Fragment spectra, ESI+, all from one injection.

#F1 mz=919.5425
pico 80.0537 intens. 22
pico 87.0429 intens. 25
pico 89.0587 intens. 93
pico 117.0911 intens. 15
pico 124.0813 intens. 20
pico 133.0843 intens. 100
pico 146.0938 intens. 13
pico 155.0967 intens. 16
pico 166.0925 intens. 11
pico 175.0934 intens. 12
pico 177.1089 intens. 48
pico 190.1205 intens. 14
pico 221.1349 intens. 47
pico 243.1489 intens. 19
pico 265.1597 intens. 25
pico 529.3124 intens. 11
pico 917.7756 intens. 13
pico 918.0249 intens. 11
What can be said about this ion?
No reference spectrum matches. No formula scored well. Fragments with one fitting formula: 89.0587 C4H9O2+, 87.0429 C4H7O2+. Commonly read as 89.0587 (polyethylene glycol unit), though other structures fit. RT 4.3 min.

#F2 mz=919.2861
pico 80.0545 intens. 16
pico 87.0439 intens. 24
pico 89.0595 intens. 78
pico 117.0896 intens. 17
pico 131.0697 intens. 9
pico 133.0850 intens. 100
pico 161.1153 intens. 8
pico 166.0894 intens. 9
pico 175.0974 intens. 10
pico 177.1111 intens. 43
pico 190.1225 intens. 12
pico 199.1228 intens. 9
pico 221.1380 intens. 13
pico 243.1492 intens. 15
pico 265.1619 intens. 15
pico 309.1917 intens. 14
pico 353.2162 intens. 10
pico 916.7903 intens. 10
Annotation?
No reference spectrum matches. No formula scored well. Fragments with one fitting formula: 89.0595 C4H9O2+, 87.0439 C4H7O2+. Commonly read as 89.0595 (polyethylene glycol unit), though other structures fit. RT 4.3 min.

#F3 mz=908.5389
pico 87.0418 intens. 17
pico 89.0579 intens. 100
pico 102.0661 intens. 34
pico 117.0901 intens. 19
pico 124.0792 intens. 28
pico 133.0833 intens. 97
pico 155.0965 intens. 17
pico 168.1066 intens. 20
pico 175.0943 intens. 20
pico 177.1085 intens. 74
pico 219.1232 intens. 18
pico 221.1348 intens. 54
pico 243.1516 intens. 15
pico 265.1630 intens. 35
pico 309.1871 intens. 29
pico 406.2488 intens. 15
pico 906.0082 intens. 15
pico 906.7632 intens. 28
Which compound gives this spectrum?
Ion formula probably C48H78NO15+. A better scan would help confirm this. Some main peaks are unassigned, so the spectrum may be mixed. RT 4.3 min.

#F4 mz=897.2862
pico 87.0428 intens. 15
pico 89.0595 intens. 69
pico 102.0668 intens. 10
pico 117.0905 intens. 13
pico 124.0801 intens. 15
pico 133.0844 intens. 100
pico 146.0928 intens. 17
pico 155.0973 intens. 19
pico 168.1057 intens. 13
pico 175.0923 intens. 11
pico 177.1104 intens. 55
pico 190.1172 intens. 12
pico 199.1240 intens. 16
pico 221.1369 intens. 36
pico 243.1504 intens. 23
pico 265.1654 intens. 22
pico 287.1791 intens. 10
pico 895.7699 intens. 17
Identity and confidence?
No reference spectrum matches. No formula scored well. Fragments with one fitting formula: 89.0595 C4H9O2+, 87.0428 C4H7O2+. Commonly read as 89.0595 (polyethylene glycol unit), though other structures fit. RT 4.3 min.

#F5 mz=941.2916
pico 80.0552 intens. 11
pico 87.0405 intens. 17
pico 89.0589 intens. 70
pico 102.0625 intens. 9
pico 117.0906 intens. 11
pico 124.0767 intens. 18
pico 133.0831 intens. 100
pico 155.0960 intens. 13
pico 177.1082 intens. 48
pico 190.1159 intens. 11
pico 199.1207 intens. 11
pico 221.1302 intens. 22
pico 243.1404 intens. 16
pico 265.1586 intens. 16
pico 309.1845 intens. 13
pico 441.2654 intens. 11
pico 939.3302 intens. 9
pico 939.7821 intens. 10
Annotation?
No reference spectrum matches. No formula scored well. Fragments with one fitting formula: 124.0767 C7H10NO+, 89.0589 C4H9O2+. Commonly read as 89.0589 (polyethylene glycol unit), though other structures fit. RT 4.4 min.

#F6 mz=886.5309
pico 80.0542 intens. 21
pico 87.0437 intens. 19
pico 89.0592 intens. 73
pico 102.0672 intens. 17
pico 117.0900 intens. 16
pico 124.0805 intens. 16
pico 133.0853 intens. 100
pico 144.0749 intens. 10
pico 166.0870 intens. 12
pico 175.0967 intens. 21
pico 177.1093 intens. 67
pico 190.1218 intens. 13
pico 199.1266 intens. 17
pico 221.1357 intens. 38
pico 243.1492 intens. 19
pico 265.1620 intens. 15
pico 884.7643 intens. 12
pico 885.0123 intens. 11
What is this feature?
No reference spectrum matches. No formula scored well. Fragments with one fitting formula: 89.0592 C4H9O2+, 87.0437 C4H7O2+. Commonly read as 89.0592 (polyethylene glycol unit), though other structures fit. RT 4.3 min.

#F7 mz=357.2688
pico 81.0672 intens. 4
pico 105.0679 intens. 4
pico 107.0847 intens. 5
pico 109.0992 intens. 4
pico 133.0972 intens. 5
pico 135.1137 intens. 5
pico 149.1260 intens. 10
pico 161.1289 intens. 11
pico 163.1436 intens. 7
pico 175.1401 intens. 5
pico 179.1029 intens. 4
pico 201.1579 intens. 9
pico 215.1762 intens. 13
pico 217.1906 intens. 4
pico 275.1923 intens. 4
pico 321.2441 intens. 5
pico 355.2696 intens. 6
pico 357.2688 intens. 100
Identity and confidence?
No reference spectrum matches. No formula scored well. Fragments with one fitting formula: 163.1436 C7H19N2O2+. RT 4.4 min.

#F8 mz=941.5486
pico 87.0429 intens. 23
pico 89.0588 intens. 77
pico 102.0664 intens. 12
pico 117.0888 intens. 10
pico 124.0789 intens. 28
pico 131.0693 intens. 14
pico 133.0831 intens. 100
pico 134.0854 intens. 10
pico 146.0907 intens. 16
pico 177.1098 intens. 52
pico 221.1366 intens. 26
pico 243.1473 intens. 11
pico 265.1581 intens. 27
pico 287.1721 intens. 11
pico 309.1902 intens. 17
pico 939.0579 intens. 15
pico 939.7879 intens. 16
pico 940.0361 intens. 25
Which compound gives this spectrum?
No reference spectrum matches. No formula scored well. Fragments with one fitting formula: 89.0588 C4H9O2+, 87.0429 C4H7O2+. Commonly read as 89.0588 (polyethylene glycol unit), though other structures fit. RT 4.3 min.

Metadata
Source: Homo sapiens
MS platform: impact
Study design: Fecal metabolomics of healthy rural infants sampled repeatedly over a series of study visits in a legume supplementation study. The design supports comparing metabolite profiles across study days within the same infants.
Sample metadata: extract: ethanol-water (9:1); time: day 2; material: feces; clinical group: healthy; method: C18 reverse phase, ESI positive, Maxis Impact HD
Title: Malawi Legume Study
Tags: Stool, metabolomics
